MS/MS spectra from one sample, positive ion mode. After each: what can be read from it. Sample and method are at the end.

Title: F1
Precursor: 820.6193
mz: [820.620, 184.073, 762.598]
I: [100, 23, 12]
ion: ["C48H87NO7P+ precursor", "C5H15NO4P+", "C46H83O6P+•"]
Interpretation: Likely formula C48H86NO7P ([M+H]+, ion C48H87NO7P+). Likely class: Glycerophospholipids. (p = 0.83). Retention 7.2 min.

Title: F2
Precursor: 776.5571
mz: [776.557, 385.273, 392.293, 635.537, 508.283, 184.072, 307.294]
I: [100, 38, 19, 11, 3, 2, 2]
ion: ["C45H79NO7P+ precursor", null, null, null, "C27H43NO6P+", null, null]
Interpretation: A weak lead: PE O-40:7, C45H78NO7P, [M+H]+. (p = 0.51). Retention 7.2 min.

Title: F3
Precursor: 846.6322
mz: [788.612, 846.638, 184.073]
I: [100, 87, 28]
ion: ["C48H85O6P+•", "C50H89NO7P+ precursor", "C5H15NO4P+"]
Interpretation: Likely formula C50H88NO7P ([M+H]+, ion C50H89NO7P+). (p = 0.75). Retention 7.2 min.

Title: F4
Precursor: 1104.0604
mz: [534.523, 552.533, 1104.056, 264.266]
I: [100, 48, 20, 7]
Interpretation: Ion formula probably C70H139N2O6+. Much of the strong signal is not assigned to this ion. Retention 7.2 min.

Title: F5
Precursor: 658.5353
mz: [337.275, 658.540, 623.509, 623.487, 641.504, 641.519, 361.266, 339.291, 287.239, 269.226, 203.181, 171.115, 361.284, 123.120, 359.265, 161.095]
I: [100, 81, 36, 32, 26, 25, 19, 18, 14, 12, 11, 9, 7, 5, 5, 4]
ion: ["C21H37O3+", "C41H72NO5+ precursor", null, null, null, null, null, "C21H39O3+", "C20H31O+", "C20H29+", "C15H23+", null, null, null, null, null]
Interpretation: Ion formula probably C41H72NO5+. Retention 7.3 min.

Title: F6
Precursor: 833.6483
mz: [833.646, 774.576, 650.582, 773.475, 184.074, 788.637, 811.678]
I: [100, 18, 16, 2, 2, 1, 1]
ion: ["C47H91N2NaO6P+ precursor", "C44H82NNaO6P+ (loss of C3H9N)", null, null, null, null, null]
Interpretation: Probably SM 42:3;O2, C47H91N2O6P, as [M+Na]+. (p = 0.79). Retention 7.3 min.

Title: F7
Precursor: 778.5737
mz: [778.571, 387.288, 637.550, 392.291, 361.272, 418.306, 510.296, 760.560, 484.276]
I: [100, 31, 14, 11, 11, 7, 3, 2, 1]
ion: ["C45H81NO7P+ precursor", "C25H39O3+", null, "C20H43NO4P+", "C23H37O3+", "C22H45NO4P+", "C27H45NO6P+", "C45H79NO6P+ (loss of H2O)", null]
Interpretation: A weak lead: PE O-40:6, C45H80NO7P, [M+H]+. (p = 0.55). Retention 7.4 min.

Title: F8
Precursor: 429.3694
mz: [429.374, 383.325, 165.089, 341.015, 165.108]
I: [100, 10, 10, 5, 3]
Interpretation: Ion formula probably C29H49O2+. A better scan would help confirm this. Retention 7.4 min.

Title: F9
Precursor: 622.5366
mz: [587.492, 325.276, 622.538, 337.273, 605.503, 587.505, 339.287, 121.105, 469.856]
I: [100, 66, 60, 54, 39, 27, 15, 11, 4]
ion: [null, "C23H35N+•", "C38H72NO5+ precursor", "C21H37O3+", null, "C38H67O4+ (loss of H2O + NH3)", "C21H39O3+", null, null]
Interpretation: Ion formula probably C38H72NO5+. A better scan would help confirm this. (p = 0.83). Retention 7.5 min.

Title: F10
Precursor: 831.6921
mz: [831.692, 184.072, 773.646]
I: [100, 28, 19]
ion: ["C47H96N2O7P+ precursor", "C5H15NO4P+", "C45H90O7P+ (loss of C2H6N2)"]
Interpretation: Likely formula C47H95N2O7P ([M+H]+, ion C47H96N2O7P+). A better scan would help confirm this. (p = 0.73). Retention 7.5 min.

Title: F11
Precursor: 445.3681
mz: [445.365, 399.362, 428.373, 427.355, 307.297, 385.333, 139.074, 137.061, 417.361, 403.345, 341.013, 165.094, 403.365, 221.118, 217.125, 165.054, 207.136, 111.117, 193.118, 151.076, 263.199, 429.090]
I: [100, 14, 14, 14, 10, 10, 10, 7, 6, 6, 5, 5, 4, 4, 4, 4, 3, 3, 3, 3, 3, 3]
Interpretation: Ion formula probably C29H49O3+. A better scan would help confirm this. Retention 7.6 min.

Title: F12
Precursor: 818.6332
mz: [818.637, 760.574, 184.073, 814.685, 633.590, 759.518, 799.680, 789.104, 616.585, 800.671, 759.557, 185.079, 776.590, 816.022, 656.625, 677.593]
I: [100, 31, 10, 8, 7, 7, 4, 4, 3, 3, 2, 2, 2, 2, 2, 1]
ion: ["C47H90NNaO6P+ precursor", "C44H82NaO6P+•", null, null, null, null, null, null, null, null, null, null, "C44H84NNaO6P+ (loss of C3H6)", null, null, null]
Interpretation: Ion formula probably C47H90NNaO6P+. Another ion of the same compound would help confirm this. (p = 0.56). Retention 7.6 min.

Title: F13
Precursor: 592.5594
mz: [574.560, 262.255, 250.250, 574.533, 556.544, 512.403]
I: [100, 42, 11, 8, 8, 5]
ion: ["C38H72NO2+ (loss of H2O)", "C18H32N+", null, null, "C38H70NO+ (loss of 2 H2O)", null]
Interpretation: A weak lead: Cer 38:2;O2, C38H73NO3, [M+H]+. (p = 0.58). Retention 7.6 min.

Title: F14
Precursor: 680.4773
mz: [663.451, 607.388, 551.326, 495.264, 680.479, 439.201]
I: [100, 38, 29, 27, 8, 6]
ion: ["C42H64O4P+ (loss of NH3)", "C38H56O4P+ (loss of C4H11N)", "C34H48O4P+ (loss of C8H19N)", "C30H40O4P+ (loss of C12H27N)", "C42H67NO4P+ precursor", "C26H32O4P+"]
Interpretation: [M+NH4]+ of C42H63O4P; probably Tris(2,4-di-tert-butylphenyl)phosphate, CC(C)(C)c1ccc(OP(=O)(Oc2ccc(C(C)(C)C)cc2C(C)(C)C)Oc2ccc(C(C)(C)C)cc2C(C)(C)C)c(C(C)(C)C)c1 or a near isomer. Likely class: Organic phosphoric acids and derivatives. (p = 0.78). Retention 7.7 min.
Candidates for C42H63O4P [M+NH4]+, with the chance of each: Tris(2,4-di-tert-butylphenyl)phosphate, CC(C)(C)c1ccc(OP(=O)(Oc2ccc(C(C)(C)C)cc2C(C)(C)C)Oc2ccc(C(C)(C)C)cc2C(C)(C)C)c(C(C)(C)C)c1 (0.39); tris(3,5-ditert-butylphenyl) phosphate, CC(C)(C)c1cc(OP(=O)(Oc2cc(C(C)(C)C)cc(C(C)(C)C)c2)Oc2cc(C(C)(C)C)cc(C(C)(C)C)c2)cc(C(C)(C)C)c1 (0.04); not listed (0.57)

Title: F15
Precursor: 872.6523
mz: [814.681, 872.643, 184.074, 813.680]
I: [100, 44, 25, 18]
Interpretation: Ion formula probably C50H92NNaO7P+. Much of the strong signal is not assigned to this ion. Retention 7.7 min.

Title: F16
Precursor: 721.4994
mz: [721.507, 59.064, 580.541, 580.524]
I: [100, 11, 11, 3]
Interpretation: Ion formula probably C44H70N2O4P+. Another ion of the same compound would help confirm this. Retention 7.7 min.

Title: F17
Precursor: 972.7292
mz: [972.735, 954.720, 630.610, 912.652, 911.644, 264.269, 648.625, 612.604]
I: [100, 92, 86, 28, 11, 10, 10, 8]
ion: ["C54H102NO13+ precursor", "C54H100NO12+ (loss of H2O)", null, "C51H92O13+•", null, "C18H34N+", "C42H82NO3+", null]
Interpretation: A weak lead: Hex2Cer 42:2;O2, C54H101NO13, [M+H]+. (p = 0.56). Retention 7.7 min.

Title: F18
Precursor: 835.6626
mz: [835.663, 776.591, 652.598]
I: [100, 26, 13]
ion: ["C47H93N2NaO6P+ precursor", "C44H84NNaO6P+ (loss of C3H9N)", null]
Interpretation: Probably SM 42:2;O2, C47H93N2O6P, as [M+Na]+. (p = 0.82). Retention 7.7 min.

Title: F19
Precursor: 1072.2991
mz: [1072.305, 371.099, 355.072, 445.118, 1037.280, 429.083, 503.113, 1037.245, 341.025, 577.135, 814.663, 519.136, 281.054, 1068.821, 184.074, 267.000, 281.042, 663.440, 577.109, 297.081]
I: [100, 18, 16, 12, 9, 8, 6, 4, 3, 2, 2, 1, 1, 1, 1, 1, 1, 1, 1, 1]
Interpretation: Likely siloxane background ion. (p = 0.95). Retention 7.7 min.

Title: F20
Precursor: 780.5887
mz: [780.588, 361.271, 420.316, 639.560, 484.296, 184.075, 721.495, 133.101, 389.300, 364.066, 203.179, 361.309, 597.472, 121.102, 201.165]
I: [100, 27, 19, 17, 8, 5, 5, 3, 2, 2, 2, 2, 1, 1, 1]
ion: ["C45H83NO7P+ precursor", null, null, null, "C26H45O6P+•", null, null, "C10H13+", null, null, "C15H23+", "C24H41O2+", null, "C9H13+", "C15H21+"]
Interpretation: Composition C45H83NO7P+; not identified further. Likely class: Glycerophospholipids. (p = 1.00). Retention 7.9 min.

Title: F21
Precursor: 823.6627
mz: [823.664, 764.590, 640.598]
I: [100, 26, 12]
ion: ["C46H93N2NaO6P+ precursor", "C43H84NNaO6P+ (loss of C3H9N)", null]
Interpretation: Lipid SM 41:1;O2 (C46H93N2O6P, [M+Na]+); chains and positions are not fixed. (p = 0.95). Retention 8.0 min.

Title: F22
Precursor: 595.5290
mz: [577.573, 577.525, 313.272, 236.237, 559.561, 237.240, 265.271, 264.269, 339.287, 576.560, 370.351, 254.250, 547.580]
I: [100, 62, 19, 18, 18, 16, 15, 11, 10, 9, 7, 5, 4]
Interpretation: Ion formula probably C37H71O5+. Much of the strong signal is not assigned to this ion. Retention 8.1 min.

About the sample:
Source: Homo sapiens
Study design: Plasma lipidomics of patients with metabolic syndrome across several clinic visits, compared with control subjects. Pooled plasma, experiment pools and lipid standards serve as quality controls.
Clinical group: metabolic syndrome
Time: visit 1
Material: plasma
Study: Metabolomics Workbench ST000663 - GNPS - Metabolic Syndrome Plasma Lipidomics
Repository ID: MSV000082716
